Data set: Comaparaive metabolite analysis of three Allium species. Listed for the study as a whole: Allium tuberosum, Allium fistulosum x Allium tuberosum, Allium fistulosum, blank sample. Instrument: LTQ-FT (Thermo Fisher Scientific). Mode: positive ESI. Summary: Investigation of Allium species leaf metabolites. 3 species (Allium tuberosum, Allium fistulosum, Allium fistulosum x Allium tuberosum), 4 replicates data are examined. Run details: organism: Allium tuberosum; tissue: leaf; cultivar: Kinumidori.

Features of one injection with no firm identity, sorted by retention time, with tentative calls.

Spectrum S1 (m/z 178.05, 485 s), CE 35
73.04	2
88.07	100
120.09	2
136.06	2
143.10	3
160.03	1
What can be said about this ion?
Tentative composition C6H12NO3S+. This scan alone may not settle the call.

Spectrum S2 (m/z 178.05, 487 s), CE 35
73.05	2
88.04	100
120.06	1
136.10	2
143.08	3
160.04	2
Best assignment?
[M+H]+ of C6H11NO3S; a weak lead is 2-amino-3-prop-2-enylsulfinylpropanoic acid, C=CC[S+]([O-])CC(N)C(=O)O or something close to it. Class: Carboxylic acids and derivatives. This scan alone may not settle the call. Confidence 0.58.
Structure candidates for C6H11NO3S [M+H]+, most likely first: 2-amino-3-prop-2-enylsulfinylpropanoic acid, C=CC[S+]([O-])CC(N)C(=O)O (39%); S-(1-Propenyl)-cysteine sulfoxide, CC=C[S+]([O-])CC(N)C(=O)O (7%); something else (54%)

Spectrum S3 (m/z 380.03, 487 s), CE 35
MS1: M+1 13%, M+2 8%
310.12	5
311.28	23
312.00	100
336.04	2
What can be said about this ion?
Reads as inorganic or metal-containing ion. This scan alone may not settle the call. Confidence 0.78.

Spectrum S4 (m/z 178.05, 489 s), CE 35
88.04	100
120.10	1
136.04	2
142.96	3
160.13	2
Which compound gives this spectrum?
Tentative composition C6H12NO3S+. This scan alone may not settle the call.

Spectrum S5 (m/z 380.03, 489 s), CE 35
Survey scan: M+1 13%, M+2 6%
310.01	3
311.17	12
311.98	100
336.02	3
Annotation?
Reads as inorganic or metal-containing ion. This scan alone may not settle the call. Confidence 0.78.

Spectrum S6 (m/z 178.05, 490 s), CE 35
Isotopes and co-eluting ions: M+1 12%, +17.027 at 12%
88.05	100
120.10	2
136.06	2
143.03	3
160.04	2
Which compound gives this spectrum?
Tentative composition C6H12NO3S+. This scan alone may not settle the call.

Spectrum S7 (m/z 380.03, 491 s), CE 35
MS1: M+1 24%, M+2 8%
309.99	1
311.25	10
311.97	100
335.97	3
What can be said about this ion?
Reads as inorganic or metal-containing ion. Confidence 0.65.

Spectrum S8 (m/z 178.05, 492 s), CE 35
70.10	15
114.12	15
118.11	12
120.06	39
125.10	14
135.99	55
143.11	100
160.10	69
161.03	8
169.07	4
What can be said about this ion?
Tentative composition C6H12NO3S+. This scan alone may not settle the call.

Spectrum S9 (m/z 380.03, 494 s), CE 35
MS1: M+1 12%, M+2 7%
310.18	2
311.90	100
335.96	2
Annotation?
Reads as inorganic or metal-containing ion. This scan alone may not settle the call. Confidence 0.78.

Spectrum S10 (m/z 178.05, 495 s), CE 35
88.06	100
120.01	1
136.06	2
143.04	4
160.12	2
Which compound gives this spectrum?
Tentative composition C6H12NO3S+. This scan alone may not settle the call.

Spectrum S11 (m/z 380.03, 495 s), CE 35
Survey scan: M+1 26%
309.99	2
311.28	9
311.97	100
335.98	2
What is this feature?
Reads as inorganic or metal-containing ion. This scan alone may not settle the call. Confidence 0.78.

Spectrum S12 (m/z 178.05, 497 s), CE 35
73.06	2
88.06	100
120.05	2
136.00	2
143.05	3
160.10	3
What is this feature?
Tentative composition C6H12NO3S+. This scan alone may not settle the call.

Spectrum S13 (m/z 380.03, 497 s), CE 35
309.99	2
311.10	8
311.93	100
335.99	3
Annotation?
Reads as inorganic or metal-containing ion. This scan alone may not settle the call. Confidence 0.78.

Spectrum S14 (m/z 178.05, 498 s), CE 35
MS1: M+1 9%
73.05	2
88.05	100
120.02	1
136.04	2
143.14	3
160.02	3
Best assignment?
Tentative composition C6H12NO3S+. This scan alone may not settle the call. Confidence 0.88.

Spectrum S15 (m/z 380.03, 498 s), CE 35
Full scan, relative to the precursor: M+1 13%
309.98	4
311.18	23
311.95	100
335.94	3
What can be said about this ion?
Reads as inorganic or metal-containing ion. Confidence 0.80.

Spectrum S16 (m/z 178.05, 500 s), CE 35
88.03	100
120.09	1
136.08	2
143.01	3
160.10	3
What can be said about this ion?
Tentative composition C6H12NO3S+. This scan alone may not settle the call.

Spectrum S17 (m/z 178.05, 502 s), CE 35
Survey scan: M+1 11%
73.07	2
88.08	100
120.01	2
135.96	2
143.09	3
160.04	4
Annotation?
Tentative composition C6H12NO3S+. This scan alone may not settle the call.

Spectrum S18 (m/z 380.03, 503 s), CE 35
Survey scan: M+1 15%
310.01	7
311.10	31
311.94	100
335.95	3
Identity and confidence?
Reads as inorganic or metal-containing ion. This scan alone may not settle the call. Confidence 0.78.

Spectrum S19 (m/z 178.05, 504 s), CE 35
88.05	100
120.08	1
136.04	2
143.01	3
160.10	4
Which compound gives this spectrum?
Tentative composition C6H12NO3S+. This scan alone may not settle the call.

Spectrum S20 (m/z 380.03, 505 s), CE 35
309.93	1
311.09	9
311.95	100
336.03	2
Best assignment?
Reads as inorganic or metal-containing ion. Confidence 0.65.

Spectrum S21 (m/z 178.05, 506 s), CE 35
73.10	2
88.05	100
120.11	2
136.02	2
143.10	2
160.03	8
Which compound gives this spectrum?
Tentative composition C6H12NO3S+. This scan alone may not settle the call.

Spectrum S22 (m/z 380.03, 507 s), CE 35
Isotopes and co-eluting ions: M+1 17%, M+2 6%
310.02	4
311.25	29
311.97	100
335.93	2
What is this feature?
Reads as inorganic or metal-containing ion. This scan alone may not settle the call. Confidence 0.78.

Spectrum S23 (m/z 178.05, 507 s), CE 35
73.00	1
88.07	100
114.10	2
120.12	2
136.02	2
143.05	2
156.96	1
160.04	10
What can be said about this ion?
Tentative composition C6H12NO3S+. This scan alone may not settle the call. The spectrum may be mixed.

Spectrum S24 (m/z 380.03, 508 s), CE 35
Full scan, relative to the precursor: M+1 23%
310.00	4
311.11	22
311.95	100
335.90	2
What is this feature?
Reads as inorganic or metal-containing ion. This scan alone may not settle the call. Confidence 0.78.

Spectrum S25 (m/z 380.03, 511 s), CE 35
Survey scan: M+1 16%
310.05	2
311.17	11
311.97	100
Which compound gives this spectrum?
Reads as inorganic or metal-containing ion. This scan alone may not settle the call. Confidence 0.78.

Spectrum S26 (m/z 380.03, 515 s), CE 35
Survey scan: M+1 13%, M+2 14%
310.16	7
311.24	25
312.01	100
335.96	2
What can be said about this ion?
Reads as inorganic or metal-containing ion. This scan alone may not settle the call. Confidence 0.78.

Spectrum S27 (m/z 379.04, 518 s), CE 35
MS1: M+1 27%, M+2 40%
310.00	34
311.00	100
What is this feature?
Reads as inorganic or metal-containing ion. This scan alone may not settle the call. Confidence 0.78.

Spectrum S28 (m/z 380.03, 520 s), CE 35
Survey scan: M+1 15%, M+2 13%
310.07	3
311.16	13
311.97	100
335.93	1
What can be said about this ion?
Reads as inorganic or metal-containing ion. This scan alone may not settle the call. Confidence 0.78.

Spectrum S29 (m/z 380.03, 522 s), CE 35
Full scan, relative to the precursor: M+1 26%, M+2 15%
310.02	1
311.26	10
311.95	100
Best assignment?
Reads as inorganic or metal-containing ion. This scan alone may not settle the call. Confidence 0.78.

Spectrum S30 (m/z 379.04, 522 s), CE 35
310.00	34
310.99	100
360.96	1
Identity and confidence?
Reads as inorganic or metal-containing ion. This scan alone may not settle the call. Confidence 0.78.

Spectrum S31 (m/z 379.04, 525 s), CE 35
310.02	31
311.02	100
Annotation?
Reads as inorganic or metal-containing ion. This scan alone may not settle the call. Confidence 0.78.

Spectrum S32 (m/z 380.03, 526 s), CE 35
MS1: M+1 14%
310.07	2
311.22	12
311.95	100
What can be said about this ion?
Reads as inorganic or metal-containing ion. Confidence 0.80.

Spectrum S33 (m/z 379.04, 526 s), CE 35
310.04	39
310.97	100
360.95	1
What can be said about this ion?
Reads as inorganic or metal-containing ion. This scan alone may not settle the call. Confidence 0.78.

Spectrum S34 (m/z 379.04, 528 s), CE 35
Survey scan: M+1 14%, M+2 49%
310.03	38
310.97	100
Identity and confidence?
Reads as inorganic or metal-containing ion. This scan alone may not settle the call. Confidence 0.78.
